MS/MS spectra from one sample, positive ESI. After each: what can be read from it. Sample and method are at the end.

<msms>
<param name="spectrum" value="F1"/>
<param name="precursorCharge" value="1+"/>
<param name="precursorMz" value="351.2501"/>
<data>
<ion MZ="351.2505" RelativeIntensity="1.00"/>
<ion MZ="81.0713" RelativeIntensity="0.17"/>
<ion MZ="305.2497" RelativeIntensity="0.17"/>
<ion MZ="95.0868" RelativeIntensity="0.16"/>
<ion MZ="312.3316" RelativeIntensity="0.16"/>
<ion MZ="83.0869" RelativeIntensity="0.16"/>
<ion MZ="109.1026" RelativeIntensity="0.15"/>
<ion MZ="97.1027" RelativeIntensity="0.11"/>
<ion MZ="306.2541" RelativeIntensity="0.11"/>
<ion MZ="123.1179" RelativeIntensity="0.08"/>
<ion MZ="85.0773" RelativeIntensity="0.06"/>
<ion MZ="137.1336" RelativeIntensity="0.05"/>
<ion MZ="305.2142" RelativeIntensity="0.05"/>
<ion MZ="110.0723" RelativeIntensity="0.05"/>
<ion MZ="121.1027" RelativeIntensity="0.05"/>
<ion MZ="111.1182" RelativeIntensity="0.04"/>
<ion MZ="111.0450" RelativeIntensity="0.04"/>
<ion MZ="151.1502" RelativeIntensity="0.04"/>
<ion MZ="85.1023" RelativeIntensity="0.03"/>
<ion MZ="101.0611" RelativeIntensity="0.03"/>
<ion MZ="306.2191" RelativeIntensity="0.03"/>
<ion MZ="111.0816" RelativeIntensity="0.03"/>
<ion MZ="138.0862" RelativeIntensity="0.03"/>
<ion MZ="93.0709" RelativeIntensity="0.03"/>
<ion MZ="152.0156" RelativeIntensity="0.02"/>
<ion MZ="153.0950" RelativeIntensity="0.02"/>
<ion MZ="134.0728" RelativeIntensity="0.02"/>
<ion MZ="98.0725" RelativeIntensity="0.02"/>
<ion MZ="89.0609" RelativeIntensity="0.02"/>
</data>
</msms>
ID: Fragments with one fitting formula: 123.1179 C9H15+, 111.0450 C6H7O2+. No confident formula. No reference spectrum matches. Retention time: 6.1 min.

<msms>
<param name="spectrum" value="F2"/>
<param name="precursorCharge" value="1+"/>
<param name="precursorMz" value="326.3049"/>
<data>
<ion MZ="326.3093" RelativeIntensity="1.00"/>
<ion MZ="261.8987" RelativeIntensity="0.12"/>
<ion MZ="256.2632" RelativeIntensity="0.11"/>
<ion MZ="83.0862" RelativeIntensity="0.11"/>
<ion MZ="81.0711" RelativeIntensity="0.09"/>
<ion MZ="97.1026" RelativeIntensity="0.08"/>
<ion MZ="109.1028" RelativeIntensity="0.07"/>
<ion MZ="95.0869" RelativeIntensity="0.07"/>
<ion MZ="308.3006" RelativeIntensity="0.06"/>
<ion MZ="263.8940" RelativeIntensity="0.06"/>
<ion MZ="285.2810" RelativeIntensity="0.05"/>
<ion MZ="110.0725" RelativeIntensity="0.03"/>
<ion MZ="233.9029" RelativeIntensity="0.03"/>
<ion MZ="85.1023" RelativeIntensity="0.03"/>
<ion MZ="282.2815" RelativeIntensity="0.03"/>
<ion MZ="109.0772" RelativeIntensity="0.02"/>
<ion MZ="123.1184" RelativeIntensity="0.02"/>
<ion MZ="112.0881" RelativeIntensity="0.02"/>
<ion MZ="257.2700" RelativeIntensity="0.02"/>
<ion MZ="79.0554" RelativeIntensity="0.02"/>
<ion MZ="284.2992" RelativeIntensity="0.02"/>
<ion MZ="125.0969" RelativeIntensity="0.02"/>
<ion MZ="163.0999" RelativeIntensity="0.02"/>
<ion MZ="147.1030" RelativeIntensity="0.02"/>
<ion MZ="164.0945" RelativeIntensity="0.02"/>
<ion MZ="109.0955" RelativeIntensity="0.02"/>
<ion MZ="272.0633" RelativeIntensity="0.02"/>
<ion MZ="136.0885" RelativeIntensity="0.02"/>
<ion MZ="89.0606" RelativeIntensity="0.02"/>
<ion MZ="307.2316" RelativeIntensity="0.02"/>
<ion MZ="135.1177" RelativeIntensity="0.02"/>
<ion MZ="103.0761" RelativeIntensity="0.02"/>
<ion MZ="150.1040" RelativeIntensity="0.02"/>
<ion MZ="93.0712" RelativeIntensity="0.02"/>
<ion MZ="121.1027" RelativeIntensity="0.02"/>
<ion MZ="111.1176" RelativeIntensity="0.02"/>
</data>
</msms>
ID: Fragments with one fitting formula: 125.0969 C8H13O+, 111.1176 C8H15+, 103.0761 C5H11O2+, 83.0862 C6H11+. No confident formula. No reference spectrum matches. Retention time: 6.1 min.

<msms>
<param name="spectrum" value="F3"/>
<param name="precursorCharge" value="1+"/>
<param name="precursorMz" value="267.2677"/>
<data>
<ion MZ="98.9846" RelativeIntensity="1.00"/>
<ion MZ="95.0859" RelativeIntensity="0.85" ion="C7H11+"/>
<ion MZ="81.0705" RelativeIntensity="0.58" ion="C6H9+"/>
<ion MZ="85.1017" RelativeIntensity="0.45" ion="C6H13+"/>
<ion MZ="109.1014" RelativeIntensity="0.39" ion="C8H13+"/>
<ion MZ="83.0869" RelativeIntensity="0.34"/>
<ion MZ="97.1016" RelativeIntensity="0.34" ion="C7H13+"/>
<ion MZ="195.1225" RelativeIntensity="0.28"/>
<ion MZ="185.0035" RelativeIntensity="0.17"/>
<ion MZ="227.1072" RelativeIntensity="0.16"/>
<ion MZ="123.1184" RelativeIntensity="0.16"/>
<ion MZ="89.0611" RelativeIntensity="0.12"/>
<ion MZ="155.0485" RelativeIntensity="0.12"/>
<ion MZ="110.0727" RelativeIntensity="0.12"/>
<ion MZ="111.1182" RelativeIntensity="0.11" ion="C8H15+"/>
<ion MZ="226.1119" RelativeIntensity="0.11"/>
<ion MZ="223.1207" RelativeIntensity="0.10"/>
<ion MZ="186.0789" RelativeIntensity="0.09"/>
<ion MZ="93.0713" RelativeIntensity="0.06"/>
<ion MZ="157.0072" RelativeIntensity="0.05"/>
<ion MZ="149.0835" RelativeIntensity="0.05"/>
<ion MZ="181.0085" RelativeIntensity="0.05"/>
<ion MZ="185.0842" RelativeIntensity="0.05"/>
<ion MZ="200.0945" RelativeIntensity="0.05"/>
<ion MZ="99.0456" RelativeIntensity="0.05"/>
<ion MZ="121.1023" RelativeIntensity="0.05" ion="C9H13+"/>
<ion MZ="133.0869" RelativeIntensity="0.05"/>
<ion MZ="249.1875" RelativeIntensity="0.04"/>
<ion MZ="241.1225" RelativeIntensity="0.04"/>
<ion MZ="85.0658" RelativeIntensity="0.04" ion="C5H9O+"/>
</data>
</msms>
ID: Composition C18H35O+; not identified further. Retention time: 6.1 min.

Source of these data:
Source given for the study: drinking fountain
Acquired on: Q Exactive
Preparation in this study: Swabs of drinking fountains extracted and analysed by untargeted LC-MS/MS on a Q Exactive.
Material: drinking fountain swab
Setting: public drinking fountain
Project: Wide MS Course Human Habitat Group 5
Accession: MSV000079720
